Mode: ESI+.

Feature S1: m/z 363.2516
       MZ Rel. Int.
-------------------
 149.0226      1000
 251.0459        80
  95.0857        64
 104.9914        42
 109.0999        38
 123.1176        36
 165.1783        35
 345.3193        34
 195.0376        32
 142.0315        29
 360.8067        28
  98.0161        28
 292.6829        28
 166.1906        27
Tentative formulas, best first: C22H35O4+ 0.67. The first would be C22H34O4 as [M+H]+. Under C22H35O4+: main product ions: 149.0226 C8H5O3+, 95.0857 C7H11+. Retention time: 24.1 min.

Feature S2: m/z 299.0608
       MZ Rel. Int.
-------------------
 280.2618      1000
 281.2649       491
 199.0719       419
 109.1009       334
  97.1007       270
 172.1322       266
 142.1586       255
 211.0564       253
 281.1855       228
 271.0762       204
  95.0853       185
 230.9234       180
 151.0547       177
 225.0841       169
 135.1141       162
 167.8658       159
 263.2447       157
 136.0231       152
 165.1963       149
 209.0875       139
Small ions: 97.1007 C7H13+, 95.0853 C7H11+. Retention time: 22.8 min.

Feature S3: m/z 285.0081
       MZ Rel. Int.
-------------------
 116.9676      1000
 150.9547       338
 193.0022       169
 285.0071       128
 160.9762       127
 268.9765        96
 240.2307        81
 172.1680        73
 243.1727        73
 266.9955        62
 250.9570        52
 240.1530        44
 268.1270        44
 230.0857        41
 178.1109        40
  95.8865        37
Reads as inorganic or metal-containing ion. Retention time: 22.3 min.

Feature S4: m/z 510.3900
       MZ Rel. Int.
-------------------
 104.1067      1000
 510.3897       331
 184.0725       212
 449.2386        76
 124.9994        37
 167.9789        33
Likely the lipid LPC O-18:0 (C26H56NO6P, [M+H]+). Retention time: 24.0 min.
Peaks: m/z 510.3897 C26H57NO6P+ (precursor); m/z 184.0725 C5H15NO4P+; m/z 104.1067 C5H14NO+

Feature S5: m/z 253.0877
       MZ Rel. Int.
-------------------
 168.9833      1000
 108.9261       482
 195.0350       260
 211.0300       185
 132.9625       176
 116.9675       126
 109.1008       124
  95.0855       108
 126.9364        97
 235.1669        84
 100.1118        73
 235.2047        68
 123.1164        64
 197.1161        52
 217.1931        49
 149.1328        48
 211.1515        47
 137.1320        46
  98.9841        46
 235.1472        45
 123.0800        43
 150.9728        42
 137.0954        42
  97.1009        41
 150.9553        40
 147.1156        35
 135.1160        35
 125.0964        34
Small ions: 123.1164 C9H15+, 109.1008 C8H13+, 95.0855 C7H11+. Retention time: 22.9 min.

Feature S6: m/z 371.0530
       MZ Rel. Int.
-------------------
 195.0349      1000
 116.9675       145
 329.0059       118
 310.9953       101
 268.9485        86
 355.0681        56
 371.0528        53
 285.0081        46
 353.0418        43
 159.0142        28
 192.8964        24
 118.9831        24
Reads as metal adduct ion. This scan alone may not settle the call. Retention time: 23.7 min.

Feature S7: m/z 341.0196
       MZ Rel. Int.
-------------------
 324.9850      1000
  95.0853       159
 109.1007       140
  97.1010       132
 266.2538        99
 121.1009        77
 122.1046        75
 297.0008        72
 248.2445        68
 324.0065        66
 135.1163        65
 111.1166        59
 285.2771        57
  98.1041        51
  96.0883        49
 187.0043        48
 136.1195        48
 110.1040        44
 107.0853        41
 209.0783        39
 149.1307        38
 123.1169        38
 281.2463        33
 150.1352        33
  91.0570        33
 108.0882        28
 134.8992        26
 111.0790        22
Small ions: 135.1163 C10H15+, 121.1009 C9H13+, 111.1166 C8H15+, 109.1007 C8H13+, 97.1010 C7H13+, 95.0853 C7H11+. Retention time: 22.7 min.

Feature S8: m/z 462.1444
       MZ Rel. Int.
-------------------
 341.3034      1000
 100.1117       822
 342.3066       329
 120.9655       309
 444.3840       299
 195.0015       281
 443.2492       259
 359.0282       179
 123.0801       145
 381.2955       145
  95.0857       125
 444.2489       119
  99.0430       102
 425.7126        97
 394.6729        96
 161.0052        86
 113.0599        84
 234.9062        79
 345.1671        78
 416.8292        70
Small ions: 123.0801 C8H11O+, 113.0599 C6H9O2+, 100.1117 C6H14N+, 95.0857 C7H11+. Retention time: 22.0 min.

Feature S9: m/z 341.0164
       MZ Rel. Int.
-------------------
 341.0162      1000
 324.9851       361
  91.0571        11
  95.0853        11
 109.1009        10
Tentative formulas, best first: C14H14ClN2O2S2+ 0.20. Retention time: 23.8 min.

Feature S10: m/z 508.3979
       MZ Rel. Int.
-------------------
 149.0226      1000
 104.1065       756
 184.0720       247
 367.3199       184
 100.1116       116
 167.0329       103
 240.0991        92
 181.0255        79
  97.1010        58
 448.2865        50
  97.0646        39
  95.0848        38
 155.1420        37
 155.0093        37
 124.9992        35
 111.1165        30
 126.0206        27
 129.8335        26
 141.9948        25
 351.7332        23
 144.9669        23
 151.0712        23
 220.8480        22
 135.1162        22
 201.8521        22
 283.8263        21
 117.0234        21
Small ions: 104.1065 C5H14NO+, 100.1116 C6H14N+, 97.1010 C7H13+. Commonly read as 104.1065 (choline), though other structures fit. Retention time: 23.1 min.

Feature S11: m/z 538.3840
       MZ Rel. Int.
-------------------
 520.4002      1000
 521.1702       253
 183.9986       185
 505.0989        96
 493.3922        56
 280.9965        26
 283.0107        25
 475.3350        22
The ion is C27H57NO7P+. This scan alone may not settle the call. Some main peaks are unassigned, so the spectrum may be mixed. Retention time: 23.7 min.

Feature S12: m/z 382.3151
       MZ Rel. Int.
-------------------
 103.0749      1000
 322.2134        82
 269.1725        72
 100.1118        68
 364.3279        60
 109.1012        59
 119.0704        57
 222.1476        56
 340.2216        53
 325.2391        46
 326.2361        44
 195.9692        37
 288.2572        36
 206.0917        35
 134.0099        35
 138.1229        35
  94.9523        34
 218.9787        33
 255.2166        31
Small ions: 119.0704 C5H11O3+, 109.1012 C8H13+, 100.1118 C6H14N+. Retention time: 23.5 min.

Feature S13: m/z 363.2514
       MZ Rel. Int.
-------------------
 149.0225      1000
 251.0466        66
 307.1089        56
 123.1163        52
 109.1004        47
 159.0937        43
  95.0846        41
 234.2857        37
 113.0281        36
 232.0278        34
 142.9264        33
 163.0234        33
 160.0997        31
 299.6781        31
C22H35O4+; most likely C22H34O4 as [M+H]+. No structure assigned. This scan alone may not settle the call. Retention time: 22.9 min.
Peaks: m/z 149.0225 C8H5O3+; m/z 123.1163 C9H15+; m/z 109.1004 C8H13+; m/z 95.0846 C7H11+

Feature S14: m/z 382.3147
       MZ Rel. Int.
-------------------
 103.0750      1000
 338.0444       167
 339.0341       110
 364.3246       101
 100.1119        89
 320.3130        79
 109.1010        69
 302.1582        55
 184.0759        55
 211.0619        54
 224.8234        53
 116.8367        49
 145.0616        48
Small ions: 109.1010 C8H13+, 103.0750 C5H11O2+, 100.1119 C6H14N+. Retention time: 21.9 min.

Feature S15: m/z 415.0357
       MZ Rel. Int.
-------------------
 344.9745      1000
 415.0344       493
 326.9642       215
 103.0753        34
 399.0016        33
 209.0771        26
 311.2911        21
Reads as inorganic or metal-containing ion. Retention time: 22.8 min.

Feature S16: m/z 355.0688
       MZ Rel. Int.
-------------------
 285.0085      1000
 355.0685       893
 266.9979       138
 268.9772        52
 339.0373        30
Reads as siloxane background ion. Retention time: 22.7 min.

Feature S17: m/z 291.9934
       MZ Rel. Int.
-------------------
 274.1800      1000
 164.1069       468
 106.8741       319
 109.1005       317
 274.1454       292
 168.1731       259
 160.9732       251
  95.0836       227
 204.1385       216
Unknown. Retention time: 22.8 min.

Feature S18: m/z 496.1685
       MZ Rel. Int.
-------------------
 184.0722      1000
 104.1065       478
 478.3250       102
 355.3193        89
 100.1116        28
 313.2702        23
Tentative formulas, best first: C25H26N3O8+ 0.11. Small ions: 104.1065 C5H14NO+. Commonly read as 104.1065 (choline), though other structures fit. Retention time: 23.9 min.

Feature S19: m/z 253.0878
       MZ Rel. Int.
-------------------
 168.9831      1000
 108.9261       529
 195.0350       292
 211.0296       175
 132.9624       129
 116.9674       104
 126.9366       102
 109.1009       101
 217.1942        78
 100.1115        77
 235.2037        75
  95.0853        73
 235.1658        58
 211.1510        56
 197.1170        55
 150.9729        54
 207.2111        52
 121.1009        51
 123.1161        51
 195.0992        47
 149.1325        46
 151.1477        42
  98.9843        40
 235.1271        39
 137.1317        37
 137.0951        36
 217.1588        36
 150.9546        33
Small ions: 123.1161 C9H15+, 121.1009 C9H13+, 109.1009 C8H13+, 95.0853 C7H11+. Retention time: 24.2 min.

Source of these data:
Sample origin: Mus musculus
Mass spectrometer: LTQ Orbitrap Velos Pro
Material: lung
Time: 2 days
Method: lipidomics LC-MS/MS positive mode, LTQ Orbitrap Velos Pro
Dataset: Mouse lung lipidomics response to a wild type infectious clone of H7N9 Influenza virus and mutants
Keywords: omics, lipidomics, H7N9
